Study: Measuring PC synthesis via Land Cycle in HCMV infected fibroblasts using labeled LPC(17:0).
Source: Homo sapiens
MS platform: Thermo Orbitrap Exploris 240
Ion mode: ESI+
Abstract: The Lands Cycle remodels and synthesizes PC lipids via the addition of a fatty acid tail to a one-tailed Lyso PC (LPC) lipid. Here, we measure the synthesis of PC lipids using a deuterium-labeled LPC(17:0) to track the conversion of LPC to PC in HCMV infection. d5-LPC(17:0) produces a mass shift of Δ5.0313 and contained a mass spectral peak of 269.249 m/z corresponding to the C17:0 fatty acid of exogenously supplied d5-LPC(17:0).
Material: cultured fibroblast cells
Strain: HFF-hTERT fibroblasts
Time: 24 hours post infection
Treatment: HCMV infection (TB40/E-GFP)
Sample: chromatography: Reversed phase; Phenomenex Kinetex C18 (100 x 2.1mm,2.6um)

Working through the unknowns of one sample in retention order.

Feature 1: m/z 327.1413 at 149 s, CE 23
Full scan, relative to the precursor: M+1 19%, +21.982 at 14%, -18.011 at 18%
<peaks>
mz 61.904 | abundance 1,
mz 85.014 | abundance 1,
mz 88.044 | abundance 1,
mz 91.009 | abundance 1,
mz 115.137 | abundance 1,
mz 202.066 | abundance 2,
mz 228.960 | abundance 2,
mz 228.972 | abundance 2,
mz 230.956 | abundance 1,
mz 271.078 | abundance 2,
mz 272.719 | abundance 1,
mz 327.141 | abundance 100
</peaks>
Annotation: Ion formula probably C14H24NaO7+. This scan alone may not settle the call.

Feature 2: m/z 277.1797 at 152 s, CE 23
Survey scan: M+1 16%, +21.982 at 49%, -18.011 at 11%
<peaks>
mz 54.013 | abundance 1,
mz 57.904 | abundance 1,
mz 67.987 | abundance 1,
mz 200.117 | abundance 1,
mz 201.128 | abundance 1 | id C14H17O+,
mz 228.964 | abundance 3,
mz 235.169 | abundance 7 | id C15H23O2+,
mz 277.180 | abundance 100 | id C17H25O3+ (precursor)
</peaks>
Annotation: Ion formula probably C17H25O3+.

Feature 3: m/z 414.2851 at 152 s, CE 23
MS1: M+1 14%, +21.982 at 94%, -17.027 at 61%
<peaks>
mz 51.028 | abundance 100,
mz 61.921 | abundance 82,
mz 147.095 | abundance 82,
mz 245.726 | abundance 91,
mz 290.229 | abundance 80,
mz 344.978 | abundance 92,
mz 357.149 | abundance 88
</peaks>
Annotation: Ion formula probably C22H40NO6+. This ion alone may not settle the call. Much of the strong signal is not assigned to this ion.

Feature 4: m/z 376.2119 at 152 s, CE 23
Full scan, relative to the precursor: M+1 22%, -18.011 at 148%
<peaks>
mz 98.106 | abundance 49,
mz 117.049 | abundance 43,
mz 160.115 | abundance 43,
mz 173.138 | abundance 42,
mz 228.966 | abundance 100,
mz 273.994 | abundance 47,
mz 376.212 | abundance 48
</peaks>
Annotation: Ion formula probably C21H30NO5+. This ion alone may not settle the call. Much of the strong signal is not assigned to this ion.

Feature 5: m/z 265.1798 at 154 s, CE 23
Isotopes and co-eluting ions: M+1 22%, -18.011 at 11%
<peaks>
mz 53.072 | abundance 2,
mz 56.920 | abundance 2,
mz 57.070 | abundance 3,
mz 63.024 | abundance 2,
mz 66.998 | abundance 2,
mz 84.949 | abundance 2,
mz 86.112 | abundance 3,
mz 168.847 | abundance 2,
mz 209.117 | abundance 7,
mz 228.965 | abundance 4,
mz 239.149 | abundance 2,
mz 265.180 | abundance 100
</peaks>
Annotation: Ion formula probably C16H25O3+.

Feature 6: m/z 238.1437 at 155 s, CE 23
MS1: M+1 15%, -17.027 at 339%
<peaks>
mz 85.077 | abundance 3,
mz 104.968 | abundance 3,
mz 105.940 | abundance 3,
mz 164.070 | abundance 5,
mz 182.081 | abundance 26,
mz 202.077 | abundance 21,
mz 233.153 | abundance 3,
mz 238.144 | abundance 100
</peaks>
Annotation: Composition C13H20NO3+; not identified further. This scan alone may not settle the call.

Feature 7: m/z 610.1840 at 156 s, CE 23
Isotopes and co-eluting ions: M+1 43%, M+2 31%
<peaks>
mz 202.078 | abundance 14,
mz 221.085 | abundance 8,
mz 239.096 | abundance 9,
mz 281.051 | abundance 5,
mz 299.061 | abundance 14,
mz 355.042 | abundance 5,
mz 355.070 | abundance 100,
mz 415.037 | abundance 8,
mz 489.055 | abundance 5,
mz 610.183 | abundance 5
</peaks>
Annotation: Likely siloxane background ion.

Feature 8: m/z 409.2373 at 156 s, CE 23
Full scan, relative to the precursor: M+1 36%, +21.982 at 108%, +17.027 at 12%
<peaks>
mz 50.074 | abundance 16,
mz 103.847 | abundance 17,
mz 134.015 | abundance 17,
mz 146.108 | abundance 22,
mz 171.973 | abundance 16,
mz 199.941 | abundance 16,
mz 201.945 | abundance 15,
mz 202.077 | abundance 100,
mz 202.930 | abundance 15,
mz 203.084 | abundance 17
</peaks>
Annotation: Ion formula probably C26H33O4+. This scan alone may not settle the call.

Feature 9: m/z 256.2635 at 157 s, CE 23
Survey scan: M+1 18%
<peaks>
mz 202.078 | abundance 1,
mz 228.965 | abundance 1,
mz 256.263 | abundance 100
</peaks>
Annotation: Ion formula probably C16H34NO+. This ion alone may not settle the call.

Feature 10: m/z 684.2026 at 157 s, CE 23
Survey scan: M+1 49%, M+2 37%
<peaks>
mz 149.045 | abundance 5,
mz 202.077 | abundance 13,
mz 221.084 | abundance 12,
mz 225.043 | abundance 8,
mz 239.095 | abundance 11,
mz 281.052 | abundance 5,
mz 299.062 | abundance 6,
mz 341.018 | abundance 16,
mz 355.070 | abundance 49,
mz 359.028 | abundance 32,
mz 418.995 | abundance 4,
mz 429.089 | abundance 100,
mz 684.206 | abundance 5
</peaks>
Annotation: Likely siloxane background ion.

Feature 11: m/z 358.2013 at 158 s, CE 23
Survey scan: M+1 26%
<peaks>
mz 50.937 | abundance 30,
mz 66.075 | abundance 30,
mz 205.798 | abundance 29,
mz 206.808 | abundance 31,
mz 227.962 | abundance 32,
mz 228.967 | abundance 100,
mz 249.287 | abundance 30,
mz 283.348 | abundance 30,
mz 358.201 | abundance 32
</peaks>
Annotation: Ion formula probably C21H28NO4+. This scan alone may not settle the call.

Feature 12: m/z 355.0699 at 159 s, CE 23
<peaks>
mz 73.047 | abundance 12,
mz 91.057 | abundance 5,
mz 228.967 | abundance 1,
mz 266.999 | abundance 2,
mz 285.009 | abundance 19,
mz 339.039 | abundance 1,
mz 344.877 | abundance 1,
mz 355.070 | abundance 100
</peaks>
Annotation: Likely siloxane background ion.

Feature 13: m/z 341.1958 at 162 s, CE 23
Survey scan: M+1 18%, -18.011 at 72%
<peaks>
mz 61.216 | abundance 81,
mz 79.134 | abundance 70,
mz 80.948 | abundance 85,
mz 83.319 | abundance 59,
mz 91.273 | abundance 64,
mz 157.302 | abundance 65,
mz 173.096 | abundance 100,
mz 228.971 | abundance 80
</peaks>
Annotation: Ion formula probably C18H29O6+. This ion alone may not settle the call. Much of the strong signal is not assigned to this ion.

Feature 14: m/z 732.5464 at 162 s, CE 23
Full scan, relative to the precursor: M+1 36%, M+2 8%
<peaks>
mz 80.948 | abundance 5,
mz 99.080 | abundance 6 | id C6H11O+,
mz 101.096 | abundance 8 | id C6H13O+,
mz 115.075 | abundance 22 | id C6H11O2+,
mz 117.091 | abundance 100 | id C6H13O2+,
mz 157.123 | abundance 10 | id C9H17O2+,
mz 159.138 | abundance 6 | id C9H19O2+,
mz 175.133 | abundance 68 | id C9H19O3+,
mz 233.175 | abundance 38 | id C12H25O4+,
mz 291.217 | abundance 9 | id C15H31O5+,
mz 732.547 | abundance 5 | id C36H78NO13+ (precursor)
</peaks>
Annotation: Likely PPG (12), CC(O)COC(C)COC(C)COC(C)COC(C)COC(C)COC(C)COC(C)COC(C)COC(C)COC(C)COC(C)CO (C36H74O13, [M+NH4]+).
Candidates for C36H74O13 [M+NH4]+, with the chance of each: 0.88 PPG (12), CC(O)COC(C)COC(C)COC(C)COC(C)COC(C)COC(C)COC(C)COC(C)COC(C)COC(C)COC(C)CO; 0.12 something else

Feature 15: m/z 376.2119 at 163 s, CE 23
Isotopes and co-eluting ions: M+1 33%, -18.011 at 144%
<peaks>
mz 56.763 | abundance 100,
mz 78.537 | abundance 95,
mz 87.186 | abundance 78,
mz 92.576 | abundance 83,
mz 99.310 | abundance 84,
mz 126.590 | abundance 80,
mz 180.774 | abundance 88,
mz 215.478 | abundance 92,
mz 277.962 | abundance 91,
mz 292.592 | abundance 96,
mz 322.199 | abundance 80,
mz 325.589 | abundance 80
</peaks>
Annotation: Ion formula probably C21H30NO5+. This ion alone may not settle the call. Much of the strong signal is not assigned to this ion.

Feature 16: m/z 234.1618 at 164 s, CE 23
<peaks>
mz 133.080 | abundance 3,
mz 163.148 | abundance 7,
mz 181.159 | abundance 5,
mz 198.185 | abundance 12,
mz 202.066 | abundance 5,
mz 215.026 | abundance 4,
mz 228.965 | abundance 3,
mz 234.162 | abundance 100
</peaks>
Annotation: Ion formula probably C12H25ClNO+. This scan alone may not settle the call.
